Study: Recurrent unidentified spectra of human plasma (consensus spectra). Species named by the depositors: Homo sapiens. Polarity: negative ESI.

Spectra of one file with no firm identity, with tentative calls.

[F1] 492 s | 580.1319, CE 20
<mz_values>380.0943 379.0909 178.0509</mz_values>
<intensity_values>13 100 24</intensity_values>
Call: Candidate ion formulas, none certain: C26H30NO10S2- (score 0.08, explains 100%).

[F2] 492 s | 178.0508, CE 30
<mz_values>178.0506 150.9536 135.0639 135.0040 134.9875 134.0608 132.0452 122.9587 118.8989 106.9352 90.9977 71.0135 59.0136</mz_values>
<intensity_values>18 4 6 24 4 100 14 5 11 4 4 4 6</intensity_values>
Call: Ion formula C9H8NO3-; adduct and structure open. A better scan would help confirm this.
Peak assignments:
- 59.0136 = C2H3O2-
- 71.0135 = C3H3O2-
- 132.0452 = C8H6NO- (CH2O2 lost)
- 134.0608 = C8H8NO- (CO2 lost)
- 178.0506 = C9H8NO3- precursor

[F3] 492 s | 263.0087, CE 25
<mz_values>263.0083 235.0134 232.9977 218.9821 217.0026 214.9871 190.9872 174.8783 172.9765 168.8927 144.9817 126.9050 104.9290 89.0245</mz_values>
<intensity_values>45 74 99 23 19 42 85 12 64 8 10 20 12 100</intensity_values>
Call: Reads as inorganic or metal-containing ion.

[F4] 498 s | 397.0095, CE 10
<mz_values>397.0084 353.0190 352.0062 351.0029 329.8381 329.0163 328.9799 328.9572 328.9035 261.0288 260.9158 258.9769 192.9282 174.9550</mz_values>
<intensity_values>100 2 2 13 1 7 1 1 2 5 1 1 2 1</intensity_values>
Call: Neutral losses: CO2 to 353.0190, CH2O2 to 351.0029. Candidate ion formulas, none certain: C16H14ClN2O4S2- (score 0.14, explains 61%).

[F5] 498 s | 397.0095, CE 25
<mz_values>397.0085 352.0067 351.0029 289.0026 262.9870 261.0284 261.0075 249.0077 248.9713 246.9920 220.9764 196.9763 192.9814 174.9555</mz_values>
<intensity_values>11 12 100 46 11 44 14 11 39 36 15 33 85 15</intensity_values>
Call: Reads as metal adduct ion.

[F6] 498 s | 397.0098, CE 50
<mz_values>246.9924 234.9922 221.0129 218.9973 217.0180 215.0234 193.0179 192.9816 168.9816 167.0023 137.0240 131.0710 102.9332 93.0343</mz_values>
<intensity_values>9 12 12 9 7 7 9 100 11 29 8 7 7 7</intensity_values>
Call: Small ions: 131.0710 C6H11O3-, 93.0343 C6H5O-.

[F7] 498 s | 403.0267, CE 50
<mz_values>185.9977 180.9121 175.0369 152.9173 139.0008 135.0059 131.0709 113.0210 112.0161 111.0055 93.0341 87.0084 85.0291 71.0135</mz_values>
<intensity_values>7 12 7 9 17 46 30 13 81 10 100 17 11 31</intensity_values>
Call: Small ions: 131.0709 C6H11O3-, 93.0341 C6H5O-, 87.0084 C3H3O3-, 85.0291 C4H5O2-, 71.0135 C3H3O2-.

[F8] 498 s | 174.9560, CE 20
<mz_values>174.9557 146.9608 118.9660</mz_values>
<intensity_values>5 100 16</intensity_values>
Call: Likely calcium adduct ion: CaC3H3O6-.
